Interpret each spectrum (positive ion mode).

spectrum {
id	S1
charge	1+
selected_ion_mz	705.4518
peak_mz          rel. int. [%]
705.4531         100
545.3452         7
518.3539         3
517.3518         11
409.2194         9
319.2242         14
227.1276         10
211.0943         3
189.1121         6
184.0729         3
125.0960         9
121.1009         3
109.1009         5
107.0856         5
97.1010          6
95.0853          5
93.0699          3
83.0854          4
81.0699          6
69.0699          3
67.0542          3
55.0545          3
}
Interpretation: Best ion formula, uncertain: C38H66NaO10+. Confidence 0.59. It comes off at 8.0 min.
Annotated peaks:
m/z 705.4531 precursor
m/z 545.3452 C30H50NaO7+
m/z 517.3518 C31H49O6+
m/z 409.2194 C20H34NaO7+
m/z 319.2242 C18H32NaO3+
m/z 227.1276 C12H19O4+
m/z 211.0943 C9H16NaO4+
m/z 189.1121 C9H17O4+
m/z 184.0729 C9H12O4+•
m/z 121.1009 C9H13+
m/z 109.1009 C8H13+
m/z 107.0856 C8H11+
m/z 97.1010 C7H13+
m/z 95.0853 C7H11+
m/z 93.0699 C7H9+
m/z 83.0854 C6H11+
m/z 81.0699 C6H9+
m/z 69.0699 C5H9+
m/z 67.0542 C5H7+
m/z 55.0545 C4H7+

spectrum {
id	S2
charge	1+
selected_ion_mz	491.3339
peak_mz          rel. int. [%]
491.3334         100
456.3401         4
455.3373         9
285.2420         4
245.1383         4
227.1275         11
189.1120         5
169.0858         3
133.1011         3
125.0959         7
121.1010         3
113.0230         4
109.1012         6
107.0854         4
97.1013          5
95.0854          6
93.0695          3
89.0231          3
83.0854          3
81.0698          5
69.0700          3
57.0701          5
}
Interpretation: Best ion formula, uncertain: C27H48NaO6+. This ion alone may not settle the call. Confidence 0.61. It comes off at 8.0 min.
Annotated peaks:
m/z 491.3334 precursor
m/z 455.3373 C26H47O6+ loss of CHNa
m/z 285.2420 C17H33O3+
m/z 245.1383 C12H21O5+
m/z 227.1275 C12H19O4+
m/z 189.1120 C9H17O4+
m/z 169.0858 C9H13O3+
m/z 133.1011 C10H13+
m/z 121.1010 C9H13+
m/z 113.0230 C5H5O3+
m/z 109.1012 C8H13+
m/z 107.0854 C8H11+
m/z 97.1013 C7H13+
m/z 95.0854 C7H11+
m/z 93.0695 C7H9+
m/z 89.0231 C3H5O3+
m/z 83.0854 C6H11+
m/z 81.0698 C6H9+
m/z 69.0700 C5H9+
m/z 57.0701 C4H9+

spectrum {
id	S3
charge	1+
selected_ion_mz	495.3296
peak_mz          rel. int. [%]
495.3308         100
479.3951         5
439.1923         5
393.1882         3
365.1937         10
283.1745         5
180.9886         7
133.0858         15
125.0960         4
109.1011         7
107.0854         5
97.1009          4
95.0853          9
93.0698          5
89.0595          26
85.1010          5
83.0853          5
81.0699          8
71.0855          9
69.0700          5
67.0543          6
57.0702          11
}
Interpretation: C26H48NaO7+; most likely C26H48O7 as [M+Na]+. No structure assigned. A better scan would help confirm this. Confidence 0.78. It comes off at 8.1 min.
Annotated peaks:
m/z 495.3308 precursor
m/z 365.1937 C18H30NaO6+
m/z 283.1745 C12H27O7+
m/z 109.1011 C8H13+
m/z 107.0854 C8H11+
m/z 97.1009 C7H13+
m/z 95.0853 C7H11+
m/z 93.0698 C7H9+
m/z 85.1010 C6H13+
m/z 83.0853 C6H11+
m/z 81.0699 C6H9+
m/z 71.0855 C5H11+
m/z 69.0700 C5H9+
m/z 67.0543 C5H7+
m/z 57.0702 C4H9+

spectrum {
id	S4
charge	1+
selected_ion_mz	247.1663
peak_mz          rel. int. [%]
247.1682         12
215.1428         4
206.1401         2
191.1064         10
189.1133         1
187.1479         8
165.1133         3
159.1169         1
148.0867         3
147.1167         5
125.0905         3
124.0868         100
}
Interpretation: Best ion formula, uncertain: C12H19N6+. This ion alone may not settle the call. Confidence 0.73. It comes off at 8.1 min.
Annotated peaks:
m/z 247.1682 precursor
m/z 124.0868 C6H10N3+

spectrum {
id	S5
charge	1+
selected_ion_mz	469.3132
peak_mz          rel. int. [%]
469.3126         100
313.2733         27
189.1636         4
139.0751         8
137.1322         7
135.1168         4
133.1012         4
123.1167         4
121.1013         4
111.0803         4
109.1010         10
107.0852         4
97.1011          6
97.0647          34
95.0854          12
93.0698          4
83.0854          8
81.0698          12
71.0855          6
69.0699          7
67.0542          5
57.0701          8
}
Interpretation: Best ion formula, uncertain: C24H46NaO7+. Confidence 0.59. It comes off at 8.1 min.
Annotated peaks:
m/z 469.3126 precursor
m/z 313.2733 C19H37O3+
m/z 189.1636 C14H21+
m/z 139.0751 C8H11O2+
m/z 137.1322 C10H17+
m/z 135.1168 C10H15+
m/z 133.1012 C10H13+
m/z 123.1167 C9H15+
m/z 121.1013 C9H13+
m/z 111.0803 C7H11O+
m/z 109.1010 C8H13+
m/z 107.0852 C8H11+
m/z 97.1011 C7H13+
m/z 97.0647 C6H9O+
m/z 95.0854 C7H11+
m/z 93.0698 C7H9+
m/z 83.0854 C6H11+
m/z 81.0698 C6H9+
m/z 71.0855 C5H11+
m/z 69.0699 C5H9+
m/z 67.0542 C5H7+
m/z 57.0701 C4H9+

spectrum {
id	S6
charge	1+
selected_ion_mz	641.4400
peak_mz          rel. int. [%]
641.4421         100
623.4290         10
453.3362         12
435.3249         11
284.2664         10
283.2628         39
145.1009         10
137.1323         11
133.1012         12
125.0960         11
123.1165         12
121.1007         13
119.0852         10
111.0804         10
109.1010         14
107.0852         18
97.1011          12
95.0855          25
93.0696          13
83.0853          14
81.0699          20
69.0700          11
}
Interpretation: Best ion formula, uncertain: C39H61O7+. A better scan would help confirm this. Confidence 0.85. It comes off at 8.1 min.
Annotated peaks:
m/z 641.4421 precursor
m/z 623.4290 C39H59O6+ loss of H2O
m/z 453.3362 C30H45O3+
m/z 435.3249 C30H43O2+
m/z 283.2628 C18H35O2+
m/z 145.1009 C11H13+
m/z 137.1323 C10H17+
m/z 133.1012 C10H13+
m/z 123.1165 C9H15+
m/z 121.1007 C9H13+
m/z 119.0852 C9H11+
m/z 111.0804 C7H11O+
m/z 109.1010 C8H13+
m/z 107.0852 C8H11+
m/z 97.1011 C7H13+
m/z 95.0855 C7H11+
m/z 93.0696 C7H9+
m/z 83.0853 C6H11+
m/z 81.0699 C6H9+
m/z 69.0700 C5H9+

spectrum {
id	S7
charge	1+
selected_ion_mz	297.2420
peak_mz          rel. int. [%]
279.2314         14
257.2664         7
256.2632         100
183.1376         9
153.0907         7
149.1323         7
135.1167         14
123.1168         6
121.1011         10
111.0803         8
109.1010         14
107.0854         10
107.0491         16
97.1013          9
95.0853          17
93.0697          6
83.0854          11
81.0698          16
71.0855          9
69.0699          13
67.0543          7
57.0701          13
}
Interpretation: Ion formula C18H33O3+; adduct and structure open. Confidence 1.00. It comes off at 8.1 min.
Annotated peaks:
m/z 279.2314 C18H31O2+ loss of H2O
m/z 183.1376 C11H19O2+
m/z 153.0907 C9H13O2+
m/z 149.1323 C11H17+
m/z 135.1167 C10H15+
m/z 123.1168 C9H15+
m/z 121.1011 C9H13+
m/z 111.0803 C7H11O+
m/z 109.1010 C8H13+
m/z 107.0854 C8H11+
m/z 107.0491 C7H7O+
m/z 97.1013 C7H13+
m/z 95.0853 C7H11+
m/z 93.0697 C7H9+
m/z 83.0854 C6H11+
m/z 81.0698 C6H9+
m/z 71.0855 C5H11+
m/z 69.0699 C5H9+
m/z 67.0543 C5H7+
m/z 57.0701 C4H9+

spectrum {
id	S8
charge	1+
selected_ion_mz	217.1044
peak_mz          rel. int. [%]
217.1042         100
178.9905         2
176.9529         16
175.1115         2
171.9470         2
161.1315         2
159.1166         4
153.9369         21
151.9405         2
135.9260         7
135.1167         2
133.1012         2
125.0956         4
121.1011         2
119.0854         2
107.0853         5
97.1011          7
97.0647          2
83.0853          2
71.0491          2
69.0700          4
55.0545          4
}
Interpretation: Best ion formula, uncertain: C8H18NaO5+. It comes off at 8.0 min.

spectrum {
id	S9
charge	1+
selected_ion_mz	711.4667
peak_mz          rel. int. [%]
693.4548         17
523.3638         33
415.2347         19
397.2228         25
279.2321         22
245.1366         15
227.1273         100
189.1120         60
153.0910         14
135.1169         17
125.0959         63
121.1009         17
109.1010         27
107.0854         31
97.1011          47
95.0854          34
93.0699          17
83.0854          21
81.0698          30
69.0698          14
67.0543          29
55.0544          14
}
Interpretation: Best ion formula, uncertain: C39H67O11+. It comes off at 8.1 min.
Annotated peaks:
m/z 693.4548 C39H65O10+ loss of H2O
m/z 523.3638 C30H51O7+
m/z 397.2228 C21H33O7+
m/z 279.2321 C18H31O2+
m/z 227.1273 C12H19O4+
m/z 189.1120 C9H17O4+
m/z 153.0910 C9H13O2+
m/z 135.1169 C10H15+
m/z 121.1009 C9H13+
m/z 109.1010 C8H13+
m/z 107.0854 C8H11+
m/z 97.1011 C7H13+
m/z 95.0854 C7H11+
m/z 93.0699 C7H9+
m/z 83.0854 C6H11+
m/z 81.0698 C6H9+
m/z 69.0698 C5H9+
m/z 67.0543 C5H7+
m/z 55.0544 C4H7+

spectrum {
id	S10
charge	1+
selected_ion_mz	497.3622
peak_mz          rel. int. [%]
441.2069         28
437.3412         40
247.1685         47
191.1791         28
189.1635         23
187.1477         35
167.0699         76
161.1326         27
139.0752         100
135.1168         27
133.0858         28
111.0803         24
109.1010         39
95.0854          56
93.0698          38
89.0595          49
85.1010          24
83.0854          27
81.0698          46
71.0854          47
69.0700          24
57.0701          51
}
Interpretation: Best ion formula, uncertain: C32H49O4+. The call may need more than this one scan. Confidence 0.58. It comes off at 8.1 min.
Annotated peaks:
m/z 437.3412 C30H45O2+ loss of C2H4O2
m/z 247.1685 C16H23O2+
m/z 191.1791 C14H23+
m/z 189.1635 C14H21+
m/z 187.1477 C14H19+
m/z 167.0699 C9H11O3+
m/z 161.1326 C12H17+
m/z 139.0752 C8H11O2+
m/z 135.1168 C10H15+
m/z 111.0803 C7H11O+
m/z 109.1010 C8H13+
m/z 95.0854 C7H11+
m/z 93.0698 C7H9+
m/z 85.1010 C6H13+
m/z 83.0854 C6H11+
m/z 81.0698 C6H9+
m/z 71.0854 C5H11+
m/z 69.0700 C5H9+
m/z 57.0701 C4H9+

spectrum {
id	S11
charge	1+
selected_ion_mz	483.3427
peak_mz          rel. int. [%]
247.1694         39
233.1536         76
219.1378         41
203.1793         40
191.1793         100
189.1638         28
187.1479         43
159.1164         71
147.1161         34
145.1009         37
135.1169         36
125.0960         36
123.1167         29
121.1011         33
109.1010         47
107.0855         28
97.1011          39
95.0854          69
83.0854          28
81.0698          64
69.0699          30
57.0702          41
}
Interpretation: Best ion formula, uncertain: C29H48NaO4+. This ion alone may not settle the call. Confidence 0.60. It comes off at 8.1 min.
Annotated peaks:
m/z 247.1694 C16H23O2+
m/z 233.1536 C15H21O2+
m/z 219.1378 C14H19O2+
m/z 203.1793 C15H23+
m/z 191.1793 C14H23+
m/z 189.1638 C14H21+
m/z 187.1479 C14H19+
m/z 159.1164 C12H15+
m/z 147.1161 C11H15+
m/z 145.1009 C11H13+
m/z 135.1169 C10H15+
m/z 123.1167 C9H15+
m/z 121.1011 C9H13+
m/z 109.1010 C8H13+
m/z 107.0855 C8H11+
m/z 97.1011 C7H13+
m/z 95.0854 C7H11+
m/z 83.0854 C6H11+
m/z 81.0698 C6H9+
m/z 69.0699 C5H9+
m/z 57.0702 C4H9+

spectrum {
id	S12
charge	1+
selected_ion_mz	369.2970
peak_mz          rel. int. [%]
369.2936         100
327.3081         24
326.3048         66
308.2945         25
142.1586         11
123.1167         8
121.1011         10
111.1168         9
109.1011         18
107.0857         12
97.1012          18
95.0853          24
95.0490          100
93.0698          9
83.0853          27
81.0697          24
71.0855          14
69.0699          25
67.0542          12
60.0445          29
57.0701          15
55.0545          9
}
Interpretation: Fragments with one fitting formula: 142.1586 C9H20N+, 123.1167 C9H15+, 121.1011 C9H13+, 111.1168 C8H15+, 109.1011 C8H13+, 107.0857 C8H11+, 97.1012 C7H13+, 95.0853 C7H11+, 95.0490 C6H7O+, 93.0698 C7H9+, 83.0853 C6H11+, 81.0697 C6H9+, 71.0855 C5H11+, 69.0699 C5H9+, 67.0542 C5H7+, 60.0445 C2H6NO+, 57.0701 C4H9+, 55.0545 C4H7+. It comes off at 8.0 min.

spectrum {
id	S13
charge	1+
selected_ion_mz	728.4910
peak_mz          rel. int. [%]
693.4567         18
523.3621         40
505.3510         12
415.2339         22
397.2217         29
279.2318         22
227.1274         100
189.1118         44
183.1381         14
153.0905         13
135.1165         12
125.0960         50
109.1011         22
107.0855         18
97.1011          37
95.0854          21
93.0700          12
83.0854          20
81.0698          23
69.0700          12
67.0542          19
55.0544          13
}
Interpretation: Best ion formula, uncertain: C39H70NO11+. It comes off at 8.0 min.
Annotated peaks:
m/z 693.4567 C39H65O10+ loss of H2O + NH3
m/z 523.3621 C30H51O7+
m/z 505.3510 C30H49O6+
m/z 397.2217 C21H33O7+
m/z 279.2318 C18H31O2+
m/z 227.1274 C12H19O4+
m/z 189.1118 C9H17O4+
m/z 183.1381 C11H19O2+
m/z 153.0905 C9H13O2+
m/z 135.1165 C10H15+
m/z 109.1011 C8H13+
m/z 107.0855 C8H11+
m/z 97.1011 C7H13+
m/z 95.0854 C7H11+
m/z 93.0700 C7H9+
m/z 83.0854 C6H11+
m/z 81.0698 C6H9+
m/z 69.0700 C5H9+
m/z 67.0542 C5H7+
m/z 55.0544 C4H7+

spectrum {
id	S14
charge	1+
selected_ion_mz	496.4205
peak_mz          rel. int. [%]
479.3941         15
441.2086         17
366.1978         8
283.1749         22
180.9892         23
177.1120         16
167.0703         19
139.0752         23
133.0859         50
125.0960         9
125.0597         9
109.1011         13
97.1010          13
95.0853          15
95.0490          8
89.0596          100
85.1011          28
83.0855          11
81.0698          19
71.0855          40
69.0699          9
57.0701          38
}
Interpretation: Tentatively 3,6,9,12,15,18-Hexaoxadotriacontan-1-ol, CCCCCCCCCCCCCCOCCOCCOCCOCCOCCOCCO or a related isomer (C26H54O7, [M+NH4]+). Confidence 0.62. It comes off at 8.1 min.
Annotated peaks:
m/z 479.3941 C26H55O7+ loss of NH3
m/z 283.1749 C12H27O7+
m/z 167.0703 C9H11O3+
m/z 139.0752 C8H11O2+
m/z 125.0597 C7H9O2+
m/z 109.1011 C8H13+
m/z 97.1010 C7H13+
m/z 95.0853 C7H11+
m/z 95.0490 C6H7O+
m/z 85.1011 C6H13+
m/z 83.0855 C6H11+
m/z 81.0698 C6H9+
m/z 71.0855 C5H11+
m/z 69.0699 C5H9+
m/z 57.0701 C4H9+
Ranked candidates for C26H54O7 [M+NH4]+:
3,6,9,12,15,18-Hexaoxadotriacontan-1-ol, CCCCCCCCCCCCCCOCCOCCOCCOCCOCCOCCO: 0.62
not listed: 0.38

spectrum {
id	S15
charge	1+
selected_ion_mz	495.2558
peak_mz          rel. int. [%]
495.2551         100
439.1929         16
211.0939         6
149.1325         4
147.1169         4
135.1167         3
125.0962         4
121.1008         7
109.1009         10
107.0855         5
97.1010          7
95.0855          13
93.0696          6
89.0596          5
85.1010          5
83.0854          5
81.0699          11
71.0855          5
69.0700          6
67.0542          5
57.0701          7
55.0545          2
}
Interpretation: Losses from the precursor: C4H8 to 439.1929. Fragments with one fitting formula: 149.1325 C11H17+, 147.1169 C11H15+, 135.1167 C10H15+, 121.1008 C9H13+, 109.1009 C8H13+, 107.0855 C8H11+, 97.1010 C7H13+, 95.0855 C7H11+, 93.0696 C7H9+, 89.0596 C4H9O2+, 85.1010 C6H13+, 83.0854 C6H11+, 81.0699 C6H9+, 71.0855 C5H11+, 69.0700 C5H9+, 67.0542 C5H7+, 57.0701 C4H9+, 55.0545 C4H7+. Commonly read as 89.0596 (polyethylene glycol unit), though other structures fit. Formula candidates: C24H40NaO9+ (score 0.14, explains 100%). It comes off at 8.0 min.

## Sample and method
Source given for the study: built environment
MS platform: Q Exactive
Study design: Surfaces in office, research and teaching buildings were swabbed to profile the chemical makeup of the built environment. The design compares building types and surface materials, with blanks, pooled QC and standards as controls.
Extract: 50% ethanol
Method: C18 positive ESI Q Exactive Plus
Dataset: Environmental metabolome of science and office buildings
